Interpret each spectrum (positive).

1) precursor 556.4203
strong (>30%): 297.169 [C16H25O5+] 556.419 [precursor]
medium (5-30%): 115.075 [C6H11O2+] 181.086 [C10H13O3+] 197.081 [C10H13O4+] 241.107 [C12H17O5+] 270.279 [C17H36NO+] 304.284 [C17H38NO3+]
weak (<5%): 169.086 [C9H13O3+] 183.101 [C10H15O3+] 213.112 [C11H17O4+] 256.263 [C16H34NO+]
Call: Best ion formula, uncertain: C31H58NO7+. Observed at 1354 s.

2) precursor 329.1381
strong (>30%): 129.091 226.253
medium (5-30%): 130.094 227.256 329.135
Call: Best ion formula, uncertain: C19H21O5+. A better scan would help confirm this. Observed at 1356 s.

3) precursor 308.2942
strong (>30%): 95.085 [C7H11+] 109.101 [C8H13+ loss of C12H25NO] 273.257 [C20H33+ loss of H2O + NH3] 291.268 [C20H35O+ loss of NH3] 308.294 [precursor]
medium (5-30%): 97.101 [C7H13+] 100.076 [C5H10NO+] 111.117 [C8H15+ loss of C12H23NO] 114.091 [C6H12NO+ loss of C14H26] 121.101 [C9H13+ loss of C11H25NO] 123.117 [C9H15+ loss of C11H23NO] 128.107 [C7H14NO+ loss of C13H24] 133.101 [C10H13+ loss of C10H25NO] 135.117 [C10H15+ loss of C10H23NO] 137.132 [C10H17+ loss of C10H21NO] 142.122 [C8H16NO+ loss of C12H22] 147.117 [C11H15+ loss of C9H23NO] 149.132 [C11H17+ loss of C9H21NO] 151.148 [C11H19+ loss of C9H19NO] 161.132 [C12H17+ loss of C8H21NO] 163.148 [C12H19+ loss of C8H19NO] 175.148 177.164 [C13H21+ loss of C7H17NO] 189.164 191.179 [C14H23+ loss of C6H15NO] 193.195 [C14H25+ loss of C6H13NO] 251.046 252.050
Call: Tentatively the lipid FA 20:2 amide (C20H37NO, [M+H]+). Observed at 1377 s.

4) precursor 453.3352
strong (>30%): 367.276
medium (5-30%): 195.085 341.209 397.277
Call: Best ion formula, uncertain: C30H45O3+. A better scan would help confirm this. Some main peaks are unassigned, so the spectrum may be mixed. Observed at 1380 s.

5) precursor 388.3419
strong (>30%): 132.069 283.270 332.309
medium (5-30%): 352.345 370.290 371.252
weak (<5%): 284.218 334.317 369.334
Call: The ion is C22H46NO4+. A better scan would help confirm this. Observed at 1386 s.

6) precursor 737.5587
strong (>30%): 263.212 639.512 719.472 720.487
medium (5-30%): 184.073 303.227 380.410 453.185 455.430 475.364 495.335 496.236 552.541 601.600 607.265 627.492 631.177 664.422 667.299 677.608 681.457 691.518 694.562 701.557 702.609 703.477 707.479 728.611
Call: Best ion formula, uncertain: C42H78N2O6P+. A better scan would help confirm this. Observed at 1387 s.

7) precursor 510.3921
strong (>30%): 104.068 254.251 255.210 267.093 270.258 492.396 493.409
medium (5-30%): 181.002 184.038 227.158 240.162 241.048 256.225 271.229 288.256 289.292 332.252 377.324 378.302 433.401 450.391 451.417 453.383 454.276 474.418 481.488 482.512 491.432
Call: Best ion formula, uncertain: C26H57NO6P+. Observed at 1389 s.

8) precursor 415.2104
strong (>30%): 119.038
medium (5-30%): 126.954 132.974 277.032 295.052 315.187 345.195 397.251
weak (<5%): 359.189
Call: Best ion formula, uncertain: C24H31O6+. A better scan would help confirm this. Some main peaks are unassigned, so the spectrum may be mixed. Observed at 1394 s.

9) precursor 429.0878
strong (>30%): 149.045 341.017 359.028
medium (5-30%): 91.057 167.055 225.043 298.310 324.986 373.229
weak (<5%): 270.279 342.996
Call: Reads as siloxane background ion. Observed at 1395 s.

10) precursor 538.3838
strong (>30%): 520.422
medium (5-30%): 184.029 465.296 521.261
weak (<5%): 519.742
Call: Best ion formula, uncertain: C27H57NO7P+. A better scan would help confirm this. Some main peaks are unassigned, so the spectrum may be mixed. Observed at 1396 s.

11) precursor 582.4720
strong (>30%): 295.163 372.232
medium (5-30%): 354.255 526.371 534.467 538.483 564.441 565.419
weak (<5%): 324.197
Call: Best ion formula, uncertain: C34H64NO6+. A better scan would help confirm this. Some main peaks are unassigned, so the spectrum may be mixed. Observed at 1405 s.

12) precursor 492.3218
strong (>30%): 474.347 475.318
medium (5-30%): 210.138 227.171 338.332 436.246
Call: Best ion formula, uncertain: C28H47NO4P+. Another ion of the same compound would help confirm this. Some main peaks are unassigned, so the spectrum may be mixed. Observed at 1417 s.

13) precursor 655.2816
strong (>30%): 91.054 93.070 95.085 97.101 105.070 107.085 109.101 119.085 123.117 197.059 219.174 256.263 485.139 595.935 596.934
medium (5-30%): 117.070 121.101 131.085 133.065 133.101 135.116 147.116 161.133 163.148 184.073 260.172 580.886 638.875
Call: By mass alone: 163.148 C12H19+, 147.116 C11H15+, 135.116 C10H15+, 133.101 C10H13+, 131.085 C10H11+, 123.117 C9H15+, 121.101 C9H13+, 119.085 C9H11+, 117.070 C9H9+, 109.101 C8H13+, 107.085 C8H11+, 105.070 C8H9+, 97.101 C7H13+, 95.085 C7H11+, 93.070 C7H9+, 91.054 C7H7+. Often a marker: 91.054 (benzyl or tropylium); isomers are possible. No confident formula. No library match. Observed at 1422 s.

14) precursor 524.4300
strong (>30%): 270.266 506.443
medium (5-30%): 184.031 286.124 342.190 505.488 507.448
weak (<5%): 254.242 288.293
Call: Best ion formula, uncertain: C31H58NO5+. A better scan would help confirm this. Some main peaks are unassigned, so the spectrum may be mixed. Observed at 1432 s.

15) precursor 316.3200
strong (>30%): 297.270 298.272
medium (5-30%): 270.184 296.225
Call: Best ion formula, uncertain: C19H42NO2+. Some main peaks are unassigned, so the spectrum may be mixed. Observed at 1434 s.

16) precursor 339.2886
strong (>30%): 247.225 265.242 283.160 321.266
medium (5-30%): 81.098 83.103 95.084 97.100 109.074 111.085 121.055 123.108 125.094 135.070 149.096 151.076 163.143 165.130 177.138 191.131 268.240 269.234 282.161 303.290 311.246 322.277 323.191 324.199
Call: Best ion formula, uncertain: C21H39O3+. Some main peaks are unassigned, so the spectrum may be mixed. Observed at 1437 s.

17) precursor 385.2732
strong (>30%): 93.070 [C7H9+] 315.229 367.335
medium (5-30%): 91.054 [C7H7+] 95.086 [C7H11+] 105.070 [C8H9+] 107.086 [C8H11+] 109.101 [C8H13+] 117.070 [C9H9+] 119.085 [C9H11+] 121.101 [C9H13+] 129.070 [C10H9+] 131.085 [C10H11+] 133.101 [C10H13+] 135.117 [C10H15+] 143.086 [C11H11+] 145.101 [C11H13+] 147.117 [C11H15+] 157.101 [C12H13+] 159.117 [C12H15+] 161.132 [C12H17+] 173.132 [C13H17+] 233.151 245.151 303.229 324.326 329.174 349.216
Call: The ion is C25H37O3+. Observed at 1443 s.

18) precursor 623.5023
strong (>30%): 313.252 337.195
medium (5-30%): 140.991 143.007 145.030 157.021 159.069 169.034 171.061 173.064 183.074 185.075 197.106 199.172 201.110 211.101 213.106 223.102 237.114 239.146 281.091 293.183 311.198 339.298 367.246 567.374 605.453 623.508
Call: The ion is C41H67O4+. A better scan would help confirm this. Observed at 1446 s.

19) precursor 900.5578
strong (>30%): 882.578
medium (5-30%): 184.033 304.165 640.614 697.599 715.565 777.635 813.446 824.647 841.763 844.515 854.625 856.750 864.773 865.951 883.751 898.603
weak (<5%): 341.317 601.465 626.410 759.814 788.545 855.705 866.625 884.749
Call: The ion is C47H83NO13P+. Another ion of the same compound would help confirm this. Observed at 1447 s.

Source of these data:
Organism: Homo sapiens
Acquired on: LTQ Orbitrap Velos
Preparation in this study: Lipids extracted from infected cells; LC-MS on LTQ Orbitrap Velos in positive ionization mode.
Sample: dose: MOI 5; material: cells; method: lipidomics, positive ionization, LTQ Orbitrap Velos; treatment: icSARS-CoV delta ORF6 mutant infection; time: 12 h post-infection; strain: 2B4
Project: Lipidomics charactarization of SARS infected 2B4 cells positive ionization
